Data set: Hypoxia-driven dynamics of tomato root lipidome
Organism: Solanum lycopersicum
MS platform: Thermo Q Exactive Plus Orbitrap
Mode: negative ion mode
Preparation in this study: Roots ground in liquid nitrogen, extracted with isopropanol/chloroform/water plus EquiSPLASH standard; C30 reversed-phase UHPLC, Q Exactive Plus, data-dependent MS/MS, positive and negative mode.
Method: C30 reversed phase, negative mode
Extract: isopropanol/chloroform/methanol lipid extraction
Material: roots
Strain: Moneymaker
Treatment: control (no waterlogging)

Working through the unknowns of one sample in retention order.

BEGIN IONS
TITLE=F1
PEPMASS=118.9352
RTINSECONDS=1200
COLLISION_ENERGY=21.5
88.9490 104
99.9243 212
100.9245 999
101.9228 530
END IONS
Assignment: Likely inorganic or metal-containing ion. A better scan would help confirm this. Estimated probability 0.78. The spectrum may be mixed.

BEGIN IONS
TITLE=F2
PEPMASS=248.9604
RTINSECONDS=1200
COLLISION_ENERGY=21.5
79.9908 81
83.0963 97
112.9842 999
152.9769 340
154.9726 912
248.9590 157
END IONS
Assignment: Likely inorganic or metal-containing ion. Estimated probability 0.80.

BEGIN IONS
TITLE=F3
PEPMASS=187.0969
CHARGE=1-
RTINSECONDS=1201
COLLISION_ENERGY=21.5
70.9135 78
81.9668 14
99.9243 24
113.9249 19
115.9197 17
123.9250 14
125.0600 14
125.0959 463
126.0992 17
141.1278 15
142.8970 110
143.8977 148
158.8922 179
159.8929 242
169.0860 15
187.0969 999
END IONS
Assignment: Likely inorganic or metal-containing ion. A better scan would help confirm this. Estimated probability 0.78.

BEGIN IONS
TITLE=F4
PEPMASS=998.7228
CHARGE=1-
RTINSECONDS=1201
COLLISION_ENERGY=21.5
70.8769 60
110.9731 54
277.2173 251 C18H29O2-
279.2330 467 C18H31O2-
736.4918 19 C41H71NO8P-
998.7214 999 C59H101NO9P- precursor
END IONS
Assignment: Ion C59H101NO9P-, likely [M-H]- of C59H102NO9P; structure open. Class: Glycerophospholipids. Estimated probability 0.96.
Chance of each structure for C59H102NO9P [M-H]-: CCC=CCC=CCC=CCCCCCCCC(=O)OC(COC(=O)CCCCCCCC=CCC=CCCCCC)COP(=O)(O)OCCNC(=O)CCCCCCCC=CCC=CCCCCC, p=30% | none of these, p=70%

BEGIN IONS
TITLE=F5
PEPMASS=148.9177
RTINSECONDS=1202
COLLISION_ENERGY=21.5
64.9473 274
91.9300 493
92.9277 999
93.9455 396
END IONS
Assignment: Likely inorganic or metal-containing ion. A better scan would help confirm this. Estimated probability 0.78.

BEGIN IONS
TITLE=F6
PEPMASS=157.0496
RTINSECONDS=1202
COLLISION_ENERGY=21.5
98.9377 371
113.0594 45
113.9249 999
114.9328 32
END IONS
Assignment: Likely inorganic or metal-containing ion. Estimated probability 0.80. The spectrum may be mixed.

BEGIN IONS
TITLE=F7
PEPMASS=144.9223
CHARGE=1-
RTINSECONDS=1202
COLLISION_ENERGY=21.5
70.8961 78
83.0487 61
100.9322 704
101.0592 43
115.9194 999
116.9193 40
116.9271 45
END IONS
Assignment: Likely inorganic or metal-containing ion. Estimated probability 0.80.

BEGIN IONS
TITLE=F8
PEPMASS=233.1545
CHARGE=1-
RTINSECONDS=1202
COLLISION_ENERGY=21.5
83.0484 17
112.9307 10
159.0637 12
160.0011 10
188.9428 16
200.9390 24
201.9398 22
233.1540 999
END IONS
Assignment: Likely inorganic or metal-containing ion. A better scan would help confirm this. Estimated probability 0.78.

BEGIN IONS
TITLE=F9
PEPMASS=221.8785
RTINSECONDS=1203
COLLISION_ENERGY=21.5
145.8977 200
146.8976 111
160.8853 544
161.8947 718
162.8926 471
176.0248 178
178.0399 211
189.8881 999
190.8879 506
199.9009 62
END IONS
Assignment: Likely inorganic or metal-containing ion. Estimated probability 0.80.

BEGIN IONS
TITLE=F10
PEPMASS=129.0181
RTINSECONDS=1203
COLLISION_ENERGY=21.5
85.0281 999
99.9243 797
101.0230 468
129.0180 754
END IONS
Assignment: Likely inorganic or metal-containing ion. A better scan would help confirm this. Estimated probability 0.78. The spectrum may be mixed.

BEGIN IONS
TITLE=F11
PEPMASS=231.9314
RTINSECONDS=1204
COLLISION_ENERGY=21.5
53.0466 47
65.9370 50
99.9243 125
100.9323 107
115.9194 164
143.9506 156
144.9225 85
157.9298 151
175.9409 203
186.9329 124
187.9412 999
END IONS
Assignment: Likely inorganic or metal-containing ion. Estimated probability 0.80.

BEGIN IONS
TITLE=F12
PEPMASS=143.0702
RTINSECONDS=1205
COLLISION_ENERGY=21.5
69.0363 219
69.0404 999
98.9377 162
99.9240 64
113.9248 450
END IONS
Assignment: Likely inorganic or metal-containing ion. A better scan would help confirm this. Estimated probability 0.78. The spectrum may be mixed.

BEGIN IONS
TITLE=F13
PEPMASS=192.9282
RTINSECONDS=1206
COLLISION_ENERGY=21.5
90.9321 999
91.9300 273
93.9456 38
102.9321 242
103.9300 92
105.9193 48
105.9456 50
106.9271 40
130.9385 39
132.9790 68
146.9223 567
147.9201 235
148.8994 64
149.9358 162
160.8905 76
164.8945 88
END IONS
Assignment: Likely inorganic or metal-containing ion. Estimated probability 0.80.

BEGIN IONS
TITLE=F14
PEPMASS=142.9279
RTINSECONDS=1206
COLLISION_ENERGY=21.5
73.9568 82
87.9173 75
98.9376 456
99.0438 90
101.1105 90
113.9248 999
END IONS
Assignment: Likely inorganic or metal-containing ion. A better scan would help confirm this. Estimated probability 0.78.

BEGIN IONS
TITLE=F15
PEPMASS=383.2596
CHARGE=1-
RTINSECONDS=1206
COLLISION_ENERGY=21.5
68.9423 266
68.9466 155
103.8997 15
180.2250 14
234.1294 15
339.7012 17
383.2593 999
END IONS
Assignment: Tentative composition C25H35O3-. A better scan would help confirm this.

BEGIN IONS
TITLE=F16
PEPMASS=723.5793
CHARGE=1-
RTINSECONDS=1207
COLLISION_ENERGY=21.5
53.9286 48
70.9821 72
70.9863 59
111.0802 999
173.0810 62 C8H13O4-
229.1072 81 C11H17O5-
247.1186 90 C11H19O6-
255.2329 276 C16H31O2-
308.3405 30
457.3137 48
485.3487 744 C27H49O7-
513.3842 30
723.5792 183 C43H79O8- precursor
END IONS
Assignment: Tentative composition C43H79O8-. Another ion of the same compound would help confirm this. Estimated probability 0.56.

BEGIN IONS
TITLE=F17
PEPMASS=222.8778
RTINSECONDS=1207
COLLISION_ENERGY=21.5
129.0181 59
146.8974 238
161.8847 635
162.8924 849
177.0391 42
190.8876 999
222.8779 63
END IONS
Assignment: Likely inorganic or metal-containing ion. Estimated probability 0.80.

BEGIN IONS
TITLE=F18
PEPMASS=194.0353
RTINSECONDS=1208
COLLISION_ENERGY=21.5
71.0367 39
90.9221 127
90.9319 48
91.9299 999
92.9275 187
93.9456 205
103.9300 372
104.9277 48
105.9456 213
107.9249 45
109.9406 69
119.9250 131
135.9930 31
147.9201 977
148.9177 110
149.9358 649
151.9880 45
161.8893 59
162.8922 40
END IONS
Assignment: Likely inorganic or metal-containing ion. Estimated probability 0.80. The spectrum may be mixed.

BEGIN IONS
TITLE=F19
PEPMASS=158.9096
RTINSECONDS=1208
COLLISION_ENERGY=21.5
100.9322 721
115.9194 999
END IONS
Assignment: Likely inorganic or metal-containing ion. Estimated probability 0.80. The spectrum may be mixed.
